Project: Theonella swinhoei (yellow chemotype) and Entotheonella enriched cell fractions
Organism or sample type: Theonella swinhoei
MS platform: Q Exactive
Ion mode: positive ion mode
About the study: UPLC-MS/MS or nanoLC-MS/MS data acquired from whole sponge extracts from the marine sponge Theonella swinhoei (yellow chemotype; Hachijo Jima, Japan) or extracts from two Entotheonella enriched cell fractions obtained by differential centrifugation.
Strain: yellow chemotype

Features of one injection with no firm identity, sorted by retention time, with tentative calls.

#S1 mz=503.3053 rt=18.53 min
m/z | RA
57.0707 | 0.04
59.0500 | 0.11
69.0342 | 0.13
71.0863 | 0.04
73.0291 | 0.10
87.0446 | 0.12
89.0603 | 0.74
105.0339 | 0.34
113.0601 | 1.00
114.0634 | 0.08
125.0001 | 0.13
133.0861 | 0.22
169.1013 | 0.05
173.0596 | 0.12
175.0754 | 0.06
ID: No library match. No formula scored well. Small ions: 89.0603 C4H9O2+, 87.0446 C4H7O2+, 73.0291 C3H5O2+, 59.0500 C3H7O+. Possible markers: 89.0603 (polyethylene glycol unit).

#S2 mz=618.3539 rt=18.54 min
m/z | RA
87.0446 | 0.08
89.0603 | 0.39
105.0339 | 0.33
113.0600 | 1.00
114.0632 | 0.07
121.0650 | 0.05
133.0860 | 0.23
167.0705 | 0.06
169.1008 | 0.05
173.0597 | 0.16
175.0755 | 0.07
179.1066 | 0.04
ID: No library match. No formula scored well. Small ions: 89.0603 C4H9O2+, 87.0446 C4H7O2+. Possible markers: 89.0603 (polyethylene glycol unit).

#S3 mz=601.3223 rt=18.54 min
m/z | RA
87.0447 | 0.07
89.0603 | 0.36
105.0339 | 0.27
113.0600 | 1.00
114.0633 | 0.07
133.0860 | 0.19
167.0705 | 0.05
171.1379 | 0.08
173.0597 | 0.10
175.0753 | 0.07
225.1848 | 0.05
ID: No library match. Ranked ion formulas (unconfirmed): C30H49O12+ (score 0.18, explains 96%). Small ions: 89.0603 C4H9O2+, 87.0447 C4H7O2+. Possible markers: 89.0603 (polyethylene glycol unit).

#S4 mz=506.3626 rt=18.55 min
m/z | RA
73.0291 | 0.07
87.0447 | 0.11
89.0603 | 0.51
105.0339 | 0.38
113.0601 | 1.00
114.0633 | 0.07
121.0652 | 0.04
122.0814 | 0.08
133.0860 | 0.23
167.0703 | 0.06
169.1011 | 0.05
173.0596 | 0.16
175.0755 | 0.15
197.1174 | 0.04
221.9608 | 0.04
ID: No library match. Ranked ion formulas (unconfirmed): C26H53NO6P+ (score 0.32, explains 93%). Small ions: 122.0814 C4H12NO3+, 89.0603 C4H9O2+, 87.0447 C4H7O2+, 73.0291 C3H5O2+. Possible markers: 89.0603 (polyethylene glycol unit).

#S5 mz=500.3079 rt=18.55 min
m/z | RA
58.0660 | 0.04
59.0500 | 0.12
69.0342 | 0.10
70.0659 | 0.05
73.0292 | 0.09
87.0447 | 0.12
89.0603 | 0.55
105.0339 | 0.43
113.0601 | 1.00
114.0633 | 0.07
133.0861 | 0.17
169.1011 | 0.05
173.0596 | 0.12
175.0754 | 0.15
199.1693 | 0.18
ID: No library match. Ranked ion formulas (unconfirmed): C22H46NO11+ (score 0.39, explains 94%). Small ions: 89.0603 C4H9O2+, 87.0447 C4H7O2+, 73.0292 C3H5O2+, 70.0659 C4H8N+, 59.0500 C3H7O+. Possible markers: 89.0603 (polyethylene glycol unit).

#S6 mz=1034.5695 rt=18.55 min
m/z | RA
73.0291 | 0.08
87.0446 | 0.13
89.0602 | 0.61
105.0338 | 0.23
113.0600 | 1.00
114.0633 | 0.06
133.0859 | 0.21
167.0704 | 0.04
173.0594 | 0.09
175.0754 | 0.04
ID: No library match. No formula scored well. Small ions: 89.0602 C4H9O2+, 87.0446 C4H7O2+, 73.0291 C3H5O2+. Possible markers: 89.0602 (polyethylene glycol unit).

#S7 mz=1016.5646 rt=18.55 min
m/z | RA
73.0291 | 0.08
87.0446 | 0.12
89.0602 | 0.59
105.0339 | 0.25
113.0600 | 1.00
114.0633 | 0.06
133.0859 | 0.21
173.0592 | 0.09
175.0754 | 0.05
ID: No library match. No formula scored well. Small ions: 89.0602 C4H9O2+, 87.0446 C4H7O2+, 73.0291 C3H5O2+. Possible markers: 89.0602 (polyethylene glycol unit).

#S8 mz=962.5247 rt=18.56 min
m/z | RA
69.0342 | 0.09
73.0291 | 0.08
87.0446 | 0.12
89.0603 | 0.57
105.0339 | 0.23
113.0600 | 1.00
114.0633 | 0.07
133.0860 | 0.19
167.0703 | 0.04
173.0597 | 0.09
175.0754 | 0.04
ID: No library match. No formula scored well. Small ions: 89.0603 C4H9O2+, 87.0446 C4H7O2+, 73.0291 C3H5O2+. Possible markers: 89.0603 (polyethylene glycol unit).

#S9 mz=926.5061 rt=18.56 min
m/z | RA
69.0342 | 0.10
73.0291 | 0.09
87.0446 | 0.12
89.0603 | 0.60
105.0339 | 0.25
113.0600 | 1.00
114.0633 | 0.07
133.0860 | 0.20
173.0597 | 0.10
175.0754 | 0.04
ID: Ion formula probably C47H76NO17+.
Peak formulas, by exact mass: 69.0342 = C4H5O+; 73.0291 = C3H5O2+; 87.0446 = C4H7O2+; 89.0603 = C4H9O2+; 105.0339 = C7H5O+; 113.0600 = C6H9O2+; 175.0754 = C11H11O2+

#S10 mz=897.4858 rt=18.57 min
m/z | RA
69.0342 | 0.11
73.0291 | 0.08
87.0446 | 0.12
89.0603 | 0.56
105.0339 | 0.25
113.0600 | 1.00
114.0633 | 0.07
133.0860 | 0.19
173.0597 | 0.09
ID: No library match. No formula scored well. Small ions: 89.0603 C4H9O2+, 87.0446 C4H7O2+, 73.0291 C3H5O2+. Possible markers: 89.0603 (polyethylene glycol unit).

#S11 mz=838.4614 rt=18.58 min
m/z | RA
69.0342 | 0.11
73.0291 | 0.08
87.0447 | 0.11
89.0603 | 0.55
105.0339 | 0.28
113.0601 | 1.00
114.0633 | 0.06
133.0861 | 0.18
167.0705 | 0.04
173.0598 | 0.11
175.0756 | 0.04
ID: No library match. No formula scored well. Small ions: 89.0603 C4H9O2+, 87.0447 C4H7O2+, 73.0291 C3H5O2+. Possible markers: 89.0603 (polyethylene glycol unit).

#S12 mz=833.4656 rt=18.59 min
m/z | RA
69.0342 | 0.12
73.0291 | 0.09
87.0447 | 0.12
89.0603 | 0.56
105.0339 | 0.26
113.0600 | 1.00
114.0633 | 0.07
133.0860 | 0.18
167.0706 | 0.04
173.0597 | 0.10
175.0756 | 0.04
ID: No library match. No formula scored well. Small ions: 89.0603 C4H9O2+, 87.0447 C4H7O2+, 73.0291 C3H5O2+. Possible markers: 89.0603 (polyethylene glycol unit).

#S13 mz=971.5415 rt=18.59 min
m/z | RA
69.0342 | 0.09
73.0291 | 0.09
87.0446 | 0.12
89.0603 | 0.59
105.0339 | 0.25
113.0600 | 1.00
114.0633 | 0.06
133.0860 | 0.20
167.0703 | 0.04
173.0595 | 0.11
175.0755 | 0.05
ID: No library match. No formula scored well. Small ions: 89.0603 C4H9O2+, 87.0446 C4H7O2+, 73.0291 C3H5O2+. Possible markers: 89.0603 (polyethylene glycol unit).

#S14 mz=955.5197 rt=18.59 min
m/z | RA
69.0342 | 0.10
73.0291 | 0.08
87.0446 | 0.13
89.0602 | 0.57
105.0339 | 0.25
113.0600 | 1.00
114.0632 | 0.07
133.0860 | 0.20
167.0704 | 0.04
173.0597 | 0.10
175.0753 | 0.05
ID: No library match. No formula scored well. Small ions: 89.0602 C4H9O2+, 87.0446 C4H7O2+, 73.0291 C3H5O2+. Possible markers: 89.0602 (polyethylene glycol unit).

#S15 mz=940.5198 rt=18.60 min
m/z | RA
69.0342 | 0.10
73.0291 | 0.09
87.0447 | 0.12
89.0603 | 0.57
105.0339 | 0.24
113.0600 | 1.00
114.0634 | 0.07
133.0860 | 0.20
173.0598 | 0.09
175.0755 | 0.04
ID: Ion formula probably C48H78NO17+.
Peak formulas, by exact mass: 69.0342 = C4H5O+; 73.0291 = C3H5O2+; 87.0447 = C4H7O2+; 89.0603 = C4H9O2+; 105.0339 = C7H5O+; 113.0600 = C6H9O2+; 175.0755 = C11H11O2+

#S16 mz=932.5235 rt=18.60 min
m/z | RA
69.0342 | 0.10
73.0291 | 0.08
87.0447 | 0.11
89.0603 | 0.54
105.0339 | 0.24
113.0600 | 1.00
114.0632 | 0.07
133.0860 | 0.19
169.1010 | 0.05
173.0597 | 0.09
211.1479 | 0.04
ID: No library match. No formula scored well. Small ions: 89.0603 C4H9O2+, 87.0447 C4H7O2+, 73.0291 C3H5O2+. Possible markers: 89.0603 (polyethylene glycol unit).
